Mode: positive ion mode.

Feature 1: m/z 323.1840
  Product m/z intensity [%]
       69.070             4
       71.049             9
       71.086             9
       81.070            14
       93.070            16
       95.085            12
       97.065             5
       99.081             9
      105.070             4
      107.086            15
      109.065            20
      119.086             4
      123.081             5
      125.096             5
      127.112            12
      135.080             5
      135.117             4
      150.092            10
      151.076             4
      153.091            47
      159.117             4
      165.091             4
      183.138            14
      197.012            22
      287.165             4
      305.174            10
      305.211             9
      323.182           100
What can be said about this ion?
Precursor loses H2O to 305.174. Fragments with one fitting formula: 159.117 C12H15+, 151.076 C9H11O2+, 150.092 C9H12NO+, 135.117 C10H15+, 135.080 C9H11O+, 127.112 C8H15O+, 125.096 C8H13O+, 123.081 C8H11O+, 119.086 C9H11+, 109.065 C7H9O+, 107.086 C8H11+, 105.070 C8H9+, 99.081 C6H11O+, 97.065 C6H9O+, 95.085 C7H11+, 93.070 C7H9+, 81.070 C6H9+, 71.086 C5H11+, 71.049 C4H7O+, 69.070 C5H9+. Eluted at 4.6 min.

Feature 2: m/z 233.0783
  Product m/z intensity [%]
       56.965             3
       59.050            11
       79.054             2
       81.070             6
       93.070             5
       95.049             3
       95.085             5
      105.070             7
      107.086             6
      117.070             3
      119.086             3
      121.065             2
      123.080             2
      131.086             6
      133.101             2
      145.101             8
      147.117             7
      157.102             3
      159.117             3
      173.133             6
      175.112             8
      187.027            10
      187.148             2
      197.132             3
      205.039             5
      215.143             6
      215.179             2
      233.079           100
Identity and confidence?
C11H14NaO4+; most likely C11H14O4 as [M+Na]+. No structure assigned. Eluted at 4.6 min.
Annotated peaks: m/z 59.050 C3H7O+; m/z 79.054 C6H7+; m/z 81.070 C6H9+; m/z 93.070 C7H9+; m/z 95.049 C6H7O+; m/z 95.085 C7H11+; m/z 105.070 C8H9+; m/z 107.086 C8H11+; m/z 117.070 C9H9+; m/z 119.086 C9H11+; m/z 121.065 C8H9O+; m/z 123.080 C8H11O+; m/z 131.086 C10H11+; m/z 233.079 C11H14NaO4+ precursor

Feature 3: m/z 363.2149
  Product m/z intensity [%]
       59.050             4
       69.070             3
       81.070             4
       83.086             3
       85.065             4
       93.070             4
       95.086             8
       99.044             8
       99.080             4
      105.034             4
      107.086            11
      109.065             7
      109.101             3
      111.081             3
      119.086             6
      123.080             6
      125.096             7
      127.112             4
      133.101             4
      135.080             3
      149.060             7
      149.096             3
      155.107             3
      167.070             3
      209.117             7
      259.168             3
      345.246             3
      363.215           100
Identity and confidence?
Tentative composition C21H31O5+. Eluted at 4.6 min.
Annotated peaks: m/z 59.050 C3H7O+; m/z 69.070 C5H9+; m/z 81.070 C6H9+; m/z 83.086 C6H11+; m/z 85.065 C5H9O+; m/z 93.070 C7H9+; m/z 95.086 C7H11+; m/z 99.044 C5H7O2+; m/z 99.080 C6H11O+; m/z 105.034 C7H5O+; m/z 107.086 C8H11+; m/z 109.065 C7H9O+; m/z 109.101 C8H13+; m/z 111.081 C7H11O+; m/z 119.086 C9H11+; m/z 123.080 C8H11O+; m/z 125.096 C8H13O+; m/z 127.112 C8H15O+; m/z 133.101 C10H13+; m/z 135.080 C9H11O+; m/z 149.060 C9H9O2+; m/z 149.096 C10H13O+; m/z 155.107 C9H15O2+; m/z 167.070 C9H11O3+; m/z 209.117 C12H17O3+; m/z 363.215 C21H31O5+ precursor

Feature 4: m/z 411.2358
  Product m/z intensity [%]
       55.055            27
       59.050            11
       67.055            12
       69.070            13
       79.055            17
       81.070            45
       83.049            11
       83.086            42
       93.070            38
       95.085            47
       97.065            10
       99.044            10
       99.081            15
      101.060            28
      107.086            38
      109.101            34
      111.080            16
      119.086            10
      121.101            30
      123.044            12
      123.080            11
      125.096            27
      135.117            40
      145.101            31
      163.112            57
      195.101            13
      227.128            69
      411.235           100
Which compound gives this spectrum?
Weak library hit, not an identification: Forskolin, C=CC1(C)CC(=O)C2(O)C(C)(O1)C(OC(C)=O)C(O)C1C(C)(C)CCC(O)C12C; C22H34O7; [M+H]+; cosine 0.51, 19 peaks. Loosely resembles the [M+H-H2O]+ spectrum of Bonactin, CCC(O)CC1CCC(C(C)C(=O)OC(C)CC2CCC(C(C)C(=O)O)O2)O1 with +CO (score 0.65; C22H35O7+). Tentative formulas, best first: C22H35O7+ 0.31. Fragments with one fitting formula: 163.112 C11H15O+, 145.101 C11H13+, 135.117 C10H15+, 125.096 C8H13O+, 121.101 C9H13+, 119.086 C9H11+, 111.080 C7H11O+, 109.101 C8H13+, 107.086 C8H11+, 101.060 C5H9O2+, 99.081 C6H11O+, 97.065 C6H9O+, 95.085 C7H11+, 93.070 C7H9+, 83.086 C6H11+, 83.049 C5H7O+, 81.070 C6H9+, 79.055 C6H7+, 69.070 C5H9+, 67.055 C5H7+, 59.050 C3H7O+, 55.055 C4H7+. Eluted at 4.6 min.

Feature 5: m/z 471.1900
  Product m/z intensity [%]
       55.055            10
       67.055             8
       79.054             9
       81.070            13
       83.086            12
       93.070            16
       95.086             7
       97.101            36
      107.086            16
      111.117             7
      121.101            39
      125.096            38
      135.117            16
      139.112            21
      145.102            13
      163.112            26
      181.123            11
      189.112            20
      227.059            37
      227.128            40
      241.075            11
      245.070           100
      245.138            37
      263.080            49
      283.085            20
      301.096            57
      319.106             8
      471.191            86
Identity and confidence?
Tentative formulas, best first: C20H31N4O7S+ 0.09. Fragments with one fitting formula: 163.112 C11H15O+, 145.102 C11H13+, 139.112 C9H15O+, 135.117 C10H15+, 125.096 C8H13O+, 121.101 C9H13+, 111.117 C8H15+, 107.086 C8H11+, 97.101 C7H13+, 95.086 C7H11+, 93.070 C7H9+, 83.086 C6H11+, 81.070 C6H9+, 79.054 C6H7+, 67.055 C5H7+, 55.055 C4H7+. Eluted at 4.6 min.

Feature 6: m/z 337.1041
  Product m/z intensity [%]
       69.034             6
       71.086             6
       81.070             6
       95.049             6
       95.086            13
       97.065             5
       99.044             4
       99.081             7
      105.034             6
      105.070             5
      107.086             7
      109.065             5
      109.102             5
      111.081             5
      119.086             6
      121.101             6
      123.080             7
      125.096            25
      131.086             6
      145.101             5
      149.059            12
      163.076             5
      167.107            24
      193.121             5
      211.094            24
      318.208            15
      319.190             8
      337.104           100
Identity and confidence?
Tentative composition C18H18NaO5+. This spectrum alone may not be enough to confirm it. Eluted at 4.6 min.
Annotated peaks: m/z 69.034 C4H5O+; m/z 71.086 C5H11+; m/z 81.070 C6H9+; m/z 95.049 C6H7O+; m/z 95.086 C7H11+; m/z 97.065 C6H9O+; m/z 99.044 C5H7O2+; m/z 99.081 C6H11O+; m/z 105.034 C7H5O+; m/z 105.070 C8H9+; m/z 107.086 C8H11+; m/z 109.065 C7H9O+; m/z 109.102 C8H13+; m/z 111.081 C7H11O+; m/z 119.086 C9H11+; m/z 121.101 C9H13+; m/z 123.080 C8H11O+; m/z 125.096 C8H13O+; m/z 131.086 C10H11+; m/z 145.101 C11H13+; m/z 163.076 C10H11O2+; m/z 167.107 C10H15O2+; m/z 337.104 C18H18NaO5+ precursor

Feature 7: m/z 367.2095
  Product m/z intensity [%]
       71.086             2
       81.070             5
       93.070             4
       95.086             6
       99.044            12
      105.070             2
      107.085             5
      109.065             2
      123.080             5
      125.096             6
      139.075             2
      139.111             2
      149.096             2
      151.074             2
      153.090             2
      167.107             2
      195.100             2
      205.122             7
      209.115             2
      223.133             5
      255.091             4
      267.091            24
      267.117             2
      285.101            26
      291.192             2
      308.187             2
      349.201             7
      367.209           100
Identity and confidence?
Fragments with one fitting formula: 167.107 C10H15O2+, 149.096 C10H13O+, 125.096 C8H13O+, 123.080 C8H11O+, 109.065 C7H9O+, 107.085 C8H11+, 105.070 C8H9+, 99.044 C5H7O2+, 95.086 C7H11+, 93.070 C7H9+, 81.070 C6H9+, 71.086 C5H11+. Eluted at 4.6 min.

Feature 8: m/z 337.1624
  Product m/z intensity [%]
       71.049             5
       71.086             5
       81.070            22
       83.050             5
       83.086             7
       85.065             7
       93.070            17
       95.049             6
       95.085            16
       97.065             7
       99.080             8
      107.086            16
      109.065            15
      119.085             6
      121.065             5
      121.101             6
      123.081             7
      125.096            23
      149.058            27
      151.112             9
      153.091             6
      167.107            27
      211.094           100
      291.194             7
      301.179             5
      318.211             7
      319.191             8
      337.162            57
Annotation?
C16H26NaO6+; most likely C16H26O6 as [M+Na]+. No structure assigned. Eluted at 4.7 min.
Annotated peaks: m/z 71.049 C4H7O+; m/z 71.086 C5H11+; m/z 81.070 C6H9+; m/z 83.050 C5H7O+; m/z 83.086 C6H11+; m/z 85.065 C5H9O+; m/z 93.070 C7H9+; m/z 95.049 C6H7O+; m/z 95.085 C7H11+; m/z 97.065 C6H9O+; m/z 99.080 C6H11O+; m/z 107.086 C8H11+; m/z 109.065 C7H9O+; m/z 119.085 C9H11+; m/z 121.065 C8H9O+; m/z 121.101 C9H13+; m/z 123.081 C8H11O+; m/z 125.096 C8H13O+; m/z 149.058 C7H10NaO2+; m/z 151.112 C10H15O+; m/z 153.091 C9H13O2+; m/z 167.107 C10H15O2+; m/z 211.094 C9H16NaO4+; m/z 337.162 C16H26NaO6+ precursor

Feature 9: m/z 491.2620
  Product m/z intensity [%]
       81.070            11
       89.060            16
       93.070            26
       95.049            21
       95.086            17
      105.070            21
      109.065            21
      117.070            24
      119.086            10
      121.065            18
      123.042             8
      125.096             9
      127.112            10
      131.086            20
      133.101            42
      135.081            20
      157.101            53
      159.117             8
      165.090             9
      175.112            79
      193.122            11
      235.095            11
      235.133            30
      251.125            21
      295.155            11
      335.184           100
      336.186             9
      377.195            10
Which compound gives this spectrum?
Tentative formulas, best first: C25H40NaO8+ 0.12. Fragments with one fitting formula: 159.117 C12H15+, 157.101 C12H13+, 135.081 C9H11O+, 133.101 C10H13+, 131.086 C10H11+, 127.112 C8H15O+, 125.096 C8H13O+, 121.065 C8H9O+, 119.086 C9H11+, 117.070 C9H9+, 109.065 C7H9O+, 105.070 C8H9+, 95.086 C7H11+, 95.049 C6H7O+, 93.070 C7H9+, 89.060 C4H9O2+, 81.070 C6H9+. Eluted at 4.7 min.

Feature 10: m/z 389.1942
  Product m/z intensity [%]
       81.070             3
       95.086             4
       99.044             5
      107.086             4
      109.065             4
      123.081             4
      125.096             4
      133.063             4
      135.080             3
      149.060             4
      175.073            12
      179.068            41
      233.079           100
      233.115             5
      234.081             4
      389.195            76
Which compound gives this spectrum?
Tentative composition C20H30NaO6+. Eluted at 4.7 min.
Annotated peaks: m/z 95.086 C7H11+; m/z 99.044 C5H7O2+; m/z 125.096 C8H13O+; m/z 175.073 C9H12NaO2+; m/z 179.068 C8H12NaO3+; m/z 233.079 C11H14NaO4+; m/z 233.115 C12H18NaO3+; m/z 389.195 C20H30NaO6+ precursor

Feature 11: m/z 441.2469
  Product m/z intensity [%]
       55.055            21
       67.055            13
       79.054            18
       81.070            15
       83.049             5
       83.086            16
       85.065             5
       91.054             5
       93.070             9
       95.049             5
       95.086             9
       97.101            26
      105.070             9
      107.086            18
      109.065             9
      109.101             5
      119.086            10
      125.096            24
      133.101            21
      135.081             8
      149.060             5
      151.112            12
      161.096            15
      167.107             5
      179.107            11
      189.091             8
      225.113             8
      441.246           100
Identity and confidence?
Tentative composition C21H38NaO8+. This ion alone may not settle the call. Eluted at 4.7 min.
Annotated peaks: m/z 55.055 C4H7+; m/z 67.055 C5H7+; m/z 79.054 C6H7+; m/z 81.070 C6H9+; m/z 83.049 C5H7O+; m/z 83.086 C6H11+; m/z 85.065 C5H9O+; m/z 91.054 C7H7+; m/z 93.070 C7H9+; m/z 95.049 C6H7O+; m/z 95.086 C7H11+; m/z 97.101 C7H13+; m/z 105.070 C8H9+; m/z 107.086 C8H11+; m/z 109.065 C7H9O+; m/z 109.101 C8H13+; m/z 119.086 C9H11+; m/z 125.096 C8H13O+; m/z 133.101 C10H13+; m/z 135.081 C9H11O+; m/z 149.060 C9H9O2+; m/z 151.112 C10H15O+; m/z 161.096 C11H13O+; m/z 167.107 C10H15O2+; m/z 179.107 C11H15O2+; m/z 189.091 C12H13O2+; m/z 225.113 C12H17O4+; m/z 441.246 C21H38NaO8+ precursor

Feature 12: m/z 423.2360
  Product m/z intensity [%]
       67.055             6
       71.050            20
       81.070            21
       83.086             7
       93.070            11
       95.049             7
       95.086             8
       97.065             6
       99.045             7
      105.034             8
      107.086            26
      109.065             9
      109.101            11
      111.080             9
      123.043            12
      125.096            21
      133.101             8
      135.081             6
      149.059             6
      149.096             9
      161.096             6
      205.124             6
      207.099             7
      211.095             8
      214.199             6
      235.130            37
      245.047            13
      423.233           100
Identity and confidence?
Fragments with one fitting formula: 149.096 C10H13O+, 135.081 C9H11O+, 133.101 C10H13+, 125.096 C8H13O+, 111.080 C7H11O+, 109.101 C8H13+, 109.065 C7H9O+, 107.086 C8H11+, 99.045 C5H7O2+, 97.065 C6H9O+, 95.086 C7H11+, 95.049 C6H7O+, 93.070 C7H9+, 83.086 C6H11+, 81.070 C6H9+, 71.050 C4H7O+, 67.055 C5H7+. Eluted at 4.7 min.

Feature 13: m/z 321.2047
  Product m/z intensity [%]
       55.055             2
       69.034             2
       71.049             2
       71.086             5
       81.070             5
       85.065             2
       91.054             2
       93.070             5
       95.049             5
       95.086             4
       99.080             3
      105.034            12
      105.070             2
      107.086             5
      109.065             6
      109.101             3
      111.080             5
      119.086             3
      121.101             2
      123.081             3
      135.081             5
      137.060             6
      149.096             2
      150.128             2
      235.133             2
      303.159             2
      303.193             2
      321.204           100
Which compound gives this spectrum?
C19H29O4+; most likely C19H28O4 as [M+H]+. No structure assigned. Eluted at 4.7 min.
Annotated peaks: m/z 55.055 C4H7+; m/z 69.034 C4H5O+; m/z 71.049 C4H7O+; m/z 71.086 C5H11+; m/z 81.070 C6H9+; m/z 85.065 C5H9O+; m/z 91.054 C7H7+; m/z 93.070 C7H9+; m/z 95.049 C6H7O+; m/z 95.086 C7H11+; m/z 99.080 C6H11O+; m/z 105.034 C7H5O+; m/z 105.070 C8H9+; m/z 107.086 C8H11+; m/z 109.065 C7H9O+; m/z 109.101 C8H13+; m/z 111.080 C7H11O+; m/z 119.086 C9H11+; m/z 121.101 C9H13+; m/z 123.081 C8H11O+; m/z 135.081 C9H11O+; m/z 137.060 C8H9O2+; m/z 149.096 C10H13O+; m/z 235.133 C14H19O3+ (loss of C5H10O); m/z 321.204 C19H29O4+ precursor

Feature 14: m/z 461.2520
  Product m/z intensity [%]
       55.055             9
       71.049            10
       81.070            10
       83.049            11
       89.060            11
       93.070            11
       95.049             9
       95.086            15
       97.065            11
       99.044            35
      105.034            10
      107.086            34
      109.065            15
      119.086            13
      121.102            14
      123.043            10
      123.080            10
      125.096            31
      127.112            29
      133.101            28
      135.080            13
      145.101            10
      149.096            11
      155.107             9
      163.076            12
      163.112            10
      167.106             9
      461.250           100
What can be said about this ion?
Tentative formulas, best first: C26H37O7+ 0.71. Assuming C26H37O7+: fragments: 167.106 C10H15O2+, 163.112 C11H15O+, 163.076 C10H11O2+, 155.107 C9H15O2+, 149.096 C10H13O+, 145.101 C11H13+, 135.080 C9H11O+, 133.101 C10H13+, 127.112 C8H15O+, 125.096 C8H13O+, 123.080 C8H11O+, 123.043 C7H7O2+, 121.102 C9H13+, 119.086 C9H11+, 109.065 C7H9O+, 107.086 C8H11+, 105.034 C7H5O+, 99.044 C5H7O2+, 97.065 C6H9O+, 95.086 C7H11+, 95.049 C6H7O+, 93.070 C7H9+, 83.049 C5H7O+, 81.070 C6H9+, 71.049 C4H7O+, 55.055 C4H7+. Eluted at 4.7 min.

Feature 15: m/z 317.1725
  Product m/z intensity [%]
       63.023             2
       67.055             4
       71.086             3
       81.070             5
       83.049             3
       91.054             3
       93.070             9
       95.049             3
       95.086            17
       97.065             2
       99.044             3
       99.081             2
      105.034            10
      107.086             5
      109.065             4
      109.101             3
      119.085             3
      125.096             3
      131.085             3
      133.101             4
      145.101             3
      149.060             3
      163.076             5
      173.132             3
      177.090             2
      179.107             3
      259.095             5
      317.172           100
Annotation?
Tentative composition C17H26NaO4+. Eluted at 4.7 min.
Annotated peaks: m/z 63.023 C5H3+; m/z 67.055 C5H7+; m/z 71.086 C5H11+; m/z 81.070 C6H9+; m/z 83.049 C5H7O+; m/z 91.054 C7H7+; m/z 93.070 C7H9+; m/z 95.049 C6H7O+; m/z 95.086 C7H11+; m/z 97.065 C6H9O+; m/z 99.044 C5H7O2+; m/z 99.081 C6H11O+; m/z 105.034 C7H5O+; m/z 107.086 C8H11+; m/z 109.065 C7H9O+; m/z 109.101 C8H13+; m/z 119.085 C9H11+; m/z 125.096 C8H13O+; m/z 131.085 C10H11+; m/z 133.101 C10H13+; m/z 145.101 C11H13+; m/z 149.060 C9H9O2+; m/z 163.076 C10H11O2+; m/z 173.132 C13H17+; m/z 179.107 C11H15O2+; m/z 259.095 C13H16NaO4+ (loss of C4H10); m/z 317.172 C17H26NaO4+ precursor

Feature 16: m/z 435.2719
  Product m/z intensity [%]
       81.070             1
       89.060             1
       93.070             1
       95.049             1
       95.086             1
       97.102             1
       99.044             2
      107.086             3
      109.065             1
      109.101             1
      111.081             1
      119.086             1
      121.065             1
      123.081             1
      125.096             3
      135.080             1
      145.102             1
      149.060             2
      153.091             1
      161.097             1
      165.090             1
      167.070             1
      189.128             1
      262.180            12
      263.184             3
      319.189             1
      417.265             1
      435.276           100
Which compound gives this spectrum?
Fragments with one fitting formula: 145.102 C11H13+, 135.080 C9H11O+, 125.096 C8H13O+, 123.081 C8H11O+, 121.065 C8H9O+, 119.086 C9H11+, 111.081 C7H11O+, 109.101 C8H13+, 109.065 C7H9O+, 107.086 C8H11+, 99.044 C5H7O2+, 97.102 C7H13+, 95.086 C7H11+, 95.049 C6H7O+, 93.070 C7H9+, 89.060 C4H9O2+, 81.070 C6H9+. Eluted at 4.7 min.

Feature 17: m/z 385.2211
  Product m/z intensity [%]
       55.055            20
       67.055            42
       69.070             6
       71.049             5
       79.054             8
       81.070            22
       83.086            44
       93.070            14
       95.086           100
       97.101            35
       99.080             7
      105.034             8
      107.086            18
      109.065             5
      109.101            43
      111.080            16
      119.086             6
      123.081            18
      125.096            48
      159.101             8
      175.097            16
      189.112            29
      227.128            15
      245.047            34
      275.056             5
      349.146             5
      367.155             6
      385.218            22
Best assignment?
Tentative composition C20H33O7+. A better scan would help confirm this. Eluted at 4.7 min.
Annotated peaks: m/z 55.055 C4H7+; m/z 67.055 C5H7+; m/z 69.070 C5H9+; m/z 71.049 C4H7O+; m/z 79.054 C6H7+; m/z 81.070 C6H9+; m/z 83.086 C6H11+; m/z 93.070 C7H9+; m/z 95.086 C7H11+; m/z 97.101 C7H13+; m/z 99.080 C6H11O+; m/z 105.034 C7H5O+; m/z 107.086 C8H11+; m/z 109.065 C7H9O+; m/z 109.101 C8H13+; m/z 111.080 C7H11O+; m/z 119.086 C9H11+; m/z 123.081 C8H11O+; m/z 125.096 C8H13O+; m/z 159.101 C8H15O3+; m/z 175.097 C8H15O4+; m/z 189.112 C9H17O4+; m/z 227.128 C12H19O4+; m/z 385.218 C20H33O7+ precursor

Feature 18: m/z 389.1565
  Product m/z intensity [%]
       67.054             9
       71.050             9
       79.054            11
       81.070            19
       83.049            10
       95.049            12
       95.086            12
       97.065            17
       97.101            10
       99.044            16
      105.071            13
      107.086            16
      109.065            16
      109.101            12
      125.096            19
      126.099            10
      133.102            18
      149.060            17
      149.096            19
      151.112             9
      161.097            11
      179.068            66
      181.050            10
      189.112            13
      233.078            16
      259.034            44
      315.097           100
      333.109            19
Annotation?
C19H26NaO7+; most likely C19H26O7 as [M+Na]+. No structure assigned. A better scan would help confirm this. Eluted at 4.7 min.
Annotated peaks: m/z 67.054 C5H7+; m/z 71.050 C4H7O+; m/z 79.054 C6H7+; m/z 81.070 C6H9+; m/z 83.049 C5H7O+; m/z 95.049 C6H7O+; m/z 95.086 C7H11+; m/z 97.065 C6H9O+; m/z 97.101 C7H13+; m/z 99.044 C5H7O2+; m/z 105.071 C8H9+; m/z 107.086 C8H11+; m/z 109.065 C7H9O+; m/z 109.101 C8H13+; m/z 125.096 C8H13O+; m/z 133.102 C10H13+; m/z 149.060 C9H9O2+; m/z 149.096 C10H13O+; m/z 151.112 C10H15O+; m/z 161.097 C11H13O+; m/z 179.068 C8H12NaO3+; m/z 181.050 C9H9O4+; m/z 189.112 C9H17O4+; m/z 233.078 C11H14NaO4+

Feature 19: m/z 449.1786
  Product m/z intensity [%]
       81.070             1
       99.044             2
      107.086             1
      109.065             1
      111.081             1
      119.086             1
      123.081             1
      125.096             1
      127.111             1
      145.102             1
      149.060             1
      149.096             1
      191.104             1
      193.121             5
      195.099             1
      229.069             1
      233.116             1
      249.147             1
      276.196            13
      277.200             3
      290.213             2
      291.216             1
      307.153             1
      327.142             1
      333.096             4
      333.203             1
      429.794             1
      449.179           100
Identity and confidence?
Tentative composition C21H30NaO9+. A better scan would help confirm this. Eluted at 4.7 min.

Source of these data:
Acquired on: Q Exactive
Method: C18 RP-UHPLC Q Exactive positive
Run type: blank
Data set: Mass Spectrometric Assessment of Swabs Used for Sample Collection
Keywords: Swab, metabolomics, GNPS, feces
Repository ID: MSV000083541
